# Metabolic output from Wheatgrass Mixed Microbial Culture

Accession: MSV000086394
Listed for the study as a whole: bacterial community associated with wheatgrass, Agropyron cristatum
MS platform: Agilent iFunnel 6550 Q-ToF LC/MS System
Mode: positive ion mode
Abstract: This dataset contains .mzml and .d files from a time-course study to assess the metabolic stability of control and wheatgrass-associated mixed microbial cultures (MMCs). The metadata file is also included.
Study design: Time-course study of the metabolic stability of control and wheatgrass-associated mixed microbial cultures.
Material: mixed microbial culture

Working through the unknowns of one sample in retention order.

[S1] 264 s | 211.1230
strong (>30%): 154.065 [C11H8N+ (C3H7N lost)] 181.076 [C12H9N2+ (C2H6 lost)] 182.082
medium (5-30%): 70.065 [C4H8N+] 115.054 [C9H7+ (C5H8N2 lost)] 128.061 129.056 140.048 140.056 155.071
-> Tentatively 1-propyl-9H-pyrido[3,4-b]indole, CCCc1nccc2c1[nH]c1ccccc12 (C14H14N2, [M+H]+). A better scan would help confirm this. (p = 0.61).
Structure candidates for C14H14N2 [M+H]+, most likely first: 1-propyl-9H-pyrido[3,4-b]indole, CCCc1nccc2c1[nH]c1ccccc12: 61%; other: 39%

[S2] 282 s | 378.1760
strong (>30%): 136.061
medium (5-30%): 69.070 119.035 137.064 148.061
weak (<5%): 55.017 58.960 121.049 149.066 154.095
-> By mass alone: 148.061 C6H6N5+, 136.061 C5H6N5+, 69.070 C5H9+. No confident formula. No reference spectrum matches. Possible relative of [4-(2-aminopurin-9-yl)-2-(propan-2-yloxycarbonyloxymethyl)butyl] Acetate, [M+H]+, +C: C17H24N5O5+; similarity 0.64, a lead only.

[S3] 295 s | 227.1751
strong (>30%): 69.070 [C5H9+] 80.050 [C5H6N+] 85.039 [C3H5N2O+]
medium (5-30%): 55.018 [C3H3O+] 56.049 [C3H6N+] 56.965 57.057 58.028 [C2H4NO+] 72.937 86.096 [C5H12N+]
-> Tentative composition C12H23N2O2+. (p = 0.59).
Structure candidates for C12H22N2O2 [M+H]+, most likely first: 1,8-diazacyclotetradeca-7,14-diene-7,14-diol, OC1=NCCCCCC(O)=NCCCCC1: 15%; Cyclo-(Leu-Ile), CCC(C)C1N=C(O)C(CC(C)C)N=C1O: 12%; other: 73%

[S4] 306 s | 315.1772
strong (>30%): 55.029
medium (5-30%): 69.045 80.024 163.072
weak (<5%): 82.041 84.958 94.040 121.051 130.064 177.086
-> By mass alone: 69.045 C3H5N2+, 55.029 C2H3N2+. Formula candidates: C12H23N6O4+ (80% of fragment height). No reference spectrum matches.

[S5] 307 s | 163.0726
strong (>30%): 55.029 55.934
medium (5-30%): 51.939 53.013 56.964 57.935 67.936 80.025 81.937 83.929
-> Tentative composition C6H7N6+. Some main peaks are unassigned, so the spectrum may be mixed.

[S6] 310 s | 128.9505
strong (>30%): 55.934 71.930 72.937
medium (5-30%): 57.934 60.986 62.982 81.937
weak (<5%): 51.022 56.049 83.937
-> Likely inorganic or metal-containing ion. (p = 0.80)

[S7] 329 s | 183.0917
strong (>30%): 89.039 [C7H5+ (C5H6N2 lost)] 115.054 [C9H7+ (C3H4N2 lost)]
medium (5-30%): 56.942 63.023 [C5H3+] 65.039 [C5H5+] 114.046 [C9H6+•] 116.057 128.062 140.049 [C10H6N+ (C2H5N lost)] 141.057 [C10H7N+•]
-> [M+H]+ of C12H10N2, probably Harman, Cc1nccc2c1[nH]c1ccccc12. Likely class: Harmala alkaloids. (p = 0.79).
Structure candidates for C12H10N2 [M+H]+, most likely first: Harman, Cc1nccc2c1[nH]c1ccccc12: 79%; other: 21%

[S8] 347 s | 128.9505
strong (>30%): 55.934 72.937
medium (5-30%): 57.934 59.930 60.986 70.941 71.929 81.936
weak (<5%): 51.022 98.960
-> Likely inorganic or metal-containing ion. (p = 0.80)

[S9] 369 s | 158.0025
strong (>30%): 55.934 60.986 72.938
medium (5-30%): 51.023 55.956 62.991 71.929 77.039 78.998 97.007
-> Likely inorganic or metal-containing ion. (p = 0.80)

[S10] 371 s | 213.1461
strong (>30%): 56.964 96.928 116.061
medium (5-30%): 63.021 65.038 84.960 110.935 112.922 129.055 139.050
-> By mass alone: 65.038 C5H5+. No confident formula. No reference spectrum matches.

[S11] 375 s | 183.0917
strong (>30%): 115.054 [C9H7+ (C3H4N2 lost)]
medium (5-30%): 56.943 65.038 [C5H5+] 89.039 [C7H5+ (C5H6N2 lost)] 114.045 116.057 128.062 139.053 [C11H7+ (CH4N2 lost)] 140.049 [C10H6N+ (C2H5N lost)] 154.063
-> [M+H]+ of C12H10N2, probably Harman, Cc1nccc2c1[nH]c1ccccc12. Likely class: Harmala alkaloids. (p = 0.77).
Structure candidates for C12H10N2 [M+H]+, most likely first: Harman, Cc1nccc2c1[nH]c1ccccc12: 77%; other: 23%

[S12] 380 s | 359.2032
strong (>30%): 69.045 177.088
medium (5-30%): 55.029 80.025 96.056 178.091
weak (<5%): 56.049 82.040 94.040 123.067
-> By mass alone: 96.056 C4H6N3+, 69.045 C3H5N2+, 55.029 C2H3N2+. Formula candidates: C14H27N6O5+ (92% of fragment height). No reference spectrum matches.

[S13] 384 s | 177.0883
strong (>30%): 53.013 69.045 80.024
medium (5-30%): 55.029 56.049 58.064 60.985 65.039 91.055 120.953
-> Formula candidates: C7H9N6+ (60% of fragment height). The first would be C7H8N6 as [M+H]+. Under C7H9N6+: peaks explained: 80.024 C3H2N3+, 69.045 C3H5N2+, 56.049 C3H6N+, 55.029 C2H3N2+, 53.013 C2HN2+. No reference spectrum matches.

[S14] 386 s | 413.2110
strong (>30%): 61.007 69.046 79.053 109.049 110.020 113.963 177.087 183.087 [C7H11N4O2+] 210.080 226.984
-> Tentatively Hexa(methoxymethyl)melamine, COCN(COC)c1nc(N(COC)COC)nc(N(COC)COC)n1 (C15H30N6O6, [M+Na]+). A better scan would help confirm this. (p = 0.65).
Structure candidates for C15H30N6O6 [M+Na]+, most likely first: Hexa(methoxymethyl)melamine, COCN(COC)c1nc(N(COC)COC)nc(N(COC)COC)n1: 65%; other: 35%

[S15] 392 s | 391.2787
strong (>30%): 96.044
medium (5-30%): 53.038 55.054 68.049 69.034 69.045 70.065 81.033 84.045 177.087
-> By mass alone: 96.044 C5H6NO+, 84.045 C4H6NO+, 70.065 C4H8N+, 69.045 C3H5N2+, 69.034 C4H5O+, 68.049 C4H6N+, 55.054 C4H7+. No confident formula. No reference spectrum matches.

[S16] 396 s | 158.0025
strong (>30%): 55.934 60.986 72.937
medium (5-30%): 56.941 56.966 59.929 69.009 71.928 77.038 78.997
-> Likely inorganic or metal-containing ion. (p = 0.80)

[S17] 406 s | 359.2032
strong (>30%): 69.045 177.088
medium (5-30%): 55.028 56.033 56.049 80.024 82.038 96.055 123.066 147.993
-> By mass alone: 123.066 C5H7N4+, 96.055 C4H6N3+, 80.024 C3H2N3+, 69.045 C3H5N2+, 56.049 C3H6N+, 55.028 C2H3N2+. Formula candidates: C14H27N6O5+ (70% of fragment height). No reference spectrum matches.

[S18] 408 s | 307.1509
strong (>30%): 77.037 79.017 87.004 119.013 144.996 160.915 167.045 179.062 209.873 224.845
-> By mass alone: 79.017 C5H3O+. No confident formula. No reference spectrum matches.

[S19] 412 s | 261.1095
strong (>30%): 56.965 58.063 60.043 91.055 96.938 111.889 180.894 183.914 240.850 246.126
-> Tentative composition C13H18NaO4+. Some main peaks are unassigned, so the spectrum may be mixed.

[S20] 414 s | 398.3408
strong (>30%): 98.096 [C6H12N+] 398.340 [precursor]
medium (5-30%): 55.054 [C4H7+] 56.049 [C3H6N+] 81.069 [C6H9+] 99.100 126.126
weak (<5%): 69.070 [C5H9+] 79.053 133.099
-> [M+H]+ of C27H43NO; a weak lead is Solanidine, CC1CCC2C(C)C3C(CC4C5CC=C6CC(O)CCC6(C)C5CCC43C)N2C1 or something close to it. Likely class: Steroids and steroid derivatives. (p = 0.65).
Structure candidates for C27H43NO [M+H]+, most likely first: Solanidine, CC1CCC2C(C)C3C(CC4C5CC=C6CC(O)CCC6(C)C5CCC43C)N2C1: 48%; CC1CCC2C(C)C3(C)C4CCC5C(CC=C6CC(O)CCC65C)C4CC3N2C1: 7%; CC1CCC2C(C)C3CCC4C5CC=C6CC(O)CCC6(C)C5CCC34CN2C1: 6%; Veralinine, CC1CCC(C(C)C2(C)CCC3C2=CCC2C3CC=C3CC(O)CCC32C)NC1: 5%; CC1CCC2C(C)C3CCC4C(CC5C4CC=C4CC(O)CCC45C)C3CN2C1: 4%; other: 30%

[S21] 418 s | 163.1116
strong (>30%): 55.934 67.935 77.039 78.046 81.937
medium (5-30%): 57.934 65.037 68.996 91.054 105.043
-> Likely formula C11H14O ([M+H]+, ion C11H15O+). Some main peaks are unassigned, so the spectrum may be mixed.

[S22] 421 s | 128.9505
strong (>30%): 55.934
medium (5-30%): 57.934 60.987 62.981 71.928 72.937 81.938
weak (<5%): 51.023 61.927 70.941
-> Likely inorganic or metal-containing ion. (p = 0.80)

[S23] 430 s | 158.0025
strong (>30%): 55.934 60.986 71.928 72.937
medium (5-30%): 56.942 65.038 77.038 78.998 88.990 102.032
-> Likely inorganic or metal-containing ion. (p = 0.80)

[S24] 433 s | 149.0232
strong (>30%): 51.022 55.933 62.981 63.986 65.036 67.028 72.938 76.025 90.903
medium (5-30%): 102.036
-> Tentative composition C8H5O3+. Some main peaks are unassigned, so the spectrum may be mixed.

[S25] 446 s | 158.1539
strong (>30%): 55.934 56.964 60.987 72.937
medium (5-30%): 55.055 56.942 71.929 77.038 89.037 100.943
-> Tentative composition C9H20NO+. A better scan would help confirm this. Some main peaks are unassigned, so the spectrum may be mixed.

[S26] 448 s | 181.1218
strong (>30%): 51.023 [C4H3+] 55.054 [C4H7+] 56.942 60.986 65.038 [C5H5+] 77.039 [C6H5+] 89.038 [C7H5+ (C4H12O2 lost)] 115.054 [C9H7+ (C2H10O2 lost)]
medium (5-30%): 91.054 [C7H7+ (C4H10O2 lost)] 154.065
-> Likely formula C11H16O2 ([M+H]+, ion C11H17O2+). (p = 0.78).
Structure candidates for C11H16O2 [M+H]+, most likely first: Dihydroactinidiolide, CC1(C)CCCC2(C)OC(=O)C=C12: 8%; 4-(4-methylpent-3-enyl)-2,3-dihydropyran-6-one, CC(C)=CCCC1=CC(=O)OCC1: 5%; other: 87%

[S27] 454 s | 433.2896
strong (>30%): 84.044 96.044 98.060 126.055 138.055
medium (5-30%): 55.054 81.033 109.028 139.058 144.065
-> By mass alone: 144.065 C6H10NO3+, 138.055 C7H8NO2+, 126.055 C6H8NO2+, 109.028 C6H5O2+, 98.060 C5H8NO+, 84.044 C4H6NO+, 55.054 C4H7+. No confident formula. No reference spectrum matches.

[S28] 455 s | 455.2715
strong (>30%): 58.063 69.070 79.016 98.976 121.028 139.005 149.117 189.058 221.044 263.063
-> By mass alone: 149.117 C7H17O3+, 69.070 C5H9+. No confident formula. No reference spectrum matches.

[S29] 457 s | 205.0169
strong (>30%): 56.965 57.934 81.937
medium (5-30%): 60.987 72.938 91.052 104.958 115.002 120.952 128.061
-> By mass alone: 115.002 C4H3O4+. No confident formula. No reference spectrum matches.

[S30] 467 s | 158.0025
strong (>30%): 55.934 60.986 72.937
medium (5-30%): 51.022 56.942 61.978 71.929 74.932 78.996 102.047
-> Likely inorganic or metal-containing ion. (p = 0.80)

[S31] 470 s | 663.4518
strong (>30%): 57.069 [C4H9+] 327.077 [C18H16O4P+] 383.139 [C22H24O4P+] 439.202 [C26H32O4P+] 440.203 495.265 [C30H40O4P+]
medium (5-30%): 251.046 [C12H12O4P+] 328.079 384.142 496.266
-> Likely Tris(2,4-di-tert-butylphenyl)phosphate, CC(C)(C)c1ccc(OP(=O)(Oc2ccc(C(C)(C)C)cc2C(C)(C)C)Oc2ccc(C(C)(C)C)cc2C(C)(C)C)c(C(C)(C)C)c1 or a close isomer (C42H63O4P, [M+H]+). Likely class: Organic phosphoric acids and derivatives. (p = 0.75).
Structure candidates for C42H63O4P [M+H]+, most likely first: Tris(2,4-di-tert-butylphenyl)phosphate, CC(C)(C)c1ccc(OP(=O)(Oc2ccc(C(C)(C)C)cc2C(C)(C)C)Oc2ccc(C(C)(C)C)cc2C(C)(C)C)c(C(C)(C)C)c1: 40%; tris(3,5-ditert-butylphenyl) phosphate, CC(C)(C)c1cc(OP(=O)(Oc2cc(C(C)(C)C)cc(C(C)(C)C)c2)Oc2cc(C(C)(C)C)cc(C(C)(C)C)c2)cc(C(C)(C)C)c1: 3%; other: 57%

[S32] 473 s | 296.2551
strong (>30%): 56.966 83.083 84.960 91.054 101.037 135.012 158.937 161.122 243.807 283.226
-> Tentative composition C16H35NNaO2+. Another ion of the same compound would help confirm this. Some main peaks are unassigned, so the spectrum may be mixed.

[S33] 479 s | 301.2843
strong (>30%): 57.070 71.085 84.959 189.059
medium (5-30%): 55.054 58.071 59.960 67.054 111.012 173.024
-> Tentative composition C17H37N2O2+. Some main peaks are unassigned, so the spectrum may be mixed.

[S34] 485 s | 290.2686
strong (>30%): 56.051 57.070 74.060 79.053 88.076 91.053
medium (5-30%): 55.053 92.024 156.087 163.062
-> Likely formula C16H35NO3 ([M+H]+, ion C16H36NO3+).
